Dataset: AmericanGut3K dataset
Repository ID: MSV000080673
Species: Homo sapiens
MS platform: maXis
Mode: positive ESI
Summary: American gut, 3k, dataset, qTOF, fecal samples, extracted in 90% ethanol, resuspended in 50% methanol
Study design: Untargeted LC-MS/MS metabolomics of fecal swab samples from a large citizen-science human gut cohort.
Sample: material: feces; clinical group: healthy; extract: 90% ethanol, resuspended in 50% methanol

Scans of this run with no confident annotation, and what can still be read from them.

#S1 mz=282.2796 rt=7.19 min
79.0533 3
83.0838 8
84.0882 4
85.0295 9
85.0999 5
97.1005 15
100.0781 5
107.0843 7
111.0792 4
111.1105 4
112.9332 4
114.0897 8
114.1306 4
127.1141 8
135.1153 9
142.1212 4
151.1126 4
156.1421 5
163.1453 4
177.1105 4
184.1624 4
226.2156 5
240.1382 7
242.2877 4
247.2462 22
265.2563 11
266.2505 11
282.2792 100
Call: Composition C18H36NO+; not identified further.

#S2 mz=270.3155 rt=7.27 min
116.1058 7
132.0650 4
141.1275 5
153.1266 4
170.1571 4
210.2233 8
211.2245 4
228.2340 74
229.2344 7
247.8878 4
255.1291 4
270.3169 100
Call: Ion formula probably C18H40N+. A better scan would help confirm this.

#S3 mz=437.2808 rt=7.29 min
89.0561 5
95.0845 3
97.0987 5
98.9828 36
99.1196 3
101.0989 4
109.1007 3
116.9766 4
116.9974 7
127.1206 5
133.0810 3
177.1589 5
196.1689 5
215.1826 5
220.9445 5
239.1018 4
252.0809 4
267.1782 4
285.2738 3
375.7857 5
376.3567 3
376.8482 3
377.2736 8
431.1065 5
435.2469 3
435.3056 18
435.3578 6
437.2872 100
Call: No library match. No confident formula. Low-mass fragments fit 109.1007 C8H13+, 95.0845 C7H11+.

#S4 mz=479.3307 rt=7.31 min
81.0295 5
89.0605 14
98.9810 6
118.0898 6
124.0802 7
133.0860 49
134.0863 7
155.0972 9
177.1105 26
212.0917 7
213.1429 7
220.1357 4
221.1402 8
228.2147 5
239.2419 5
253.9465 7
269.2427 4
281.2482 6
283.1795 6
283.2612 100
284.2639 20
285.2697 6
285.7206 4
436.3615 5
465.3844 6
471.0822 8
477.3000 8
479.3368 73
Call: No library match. No confident formula. Low-mass fragments fit 89.0605 C4H9O2+.

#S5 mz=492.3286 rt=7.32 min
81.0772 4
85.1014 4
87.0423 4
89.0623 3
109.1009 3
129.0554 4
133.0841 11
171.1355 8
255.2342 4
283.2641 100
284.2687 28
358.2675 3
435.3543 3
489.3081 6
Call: Ion formula probably C28H46NO6+. A better scan would help confirm this. Confidence 0.65.
Peak assignments: 283.2641: C18H35O2+

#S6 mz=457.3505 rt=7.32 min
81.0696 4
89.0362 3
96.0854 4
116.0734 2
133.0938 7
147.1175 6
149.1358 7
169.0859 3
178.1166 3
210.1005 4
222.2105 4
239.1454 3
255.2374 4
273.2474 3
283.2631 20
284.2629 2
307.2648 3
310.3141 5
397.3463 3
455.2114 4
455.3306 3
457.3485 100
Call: Ion formula probably C26H49O6+. A better scan would help confirm this.

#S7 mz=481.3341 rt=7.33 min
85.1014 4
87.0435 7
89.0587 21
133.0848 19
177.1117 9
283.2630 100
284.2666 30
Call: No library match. No confident formula. Low-mass fragments fit 89.0587 C4H9O2+, 87.0435 C4H7O2+. Commonly read as 89.0587 (polyethylene glycol unit), though other structures fit.

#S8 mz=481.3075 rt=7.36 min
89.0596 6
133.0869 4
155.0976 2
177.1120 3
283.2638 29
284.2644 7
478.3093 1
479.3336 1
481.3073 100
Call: Ion formula probably C29H46KO3+. Another ion of the same compound would help confirm this. Confidence 0.57.
Peak assignments: 283.2638: C18H35O2+ | 481.3073: precursor
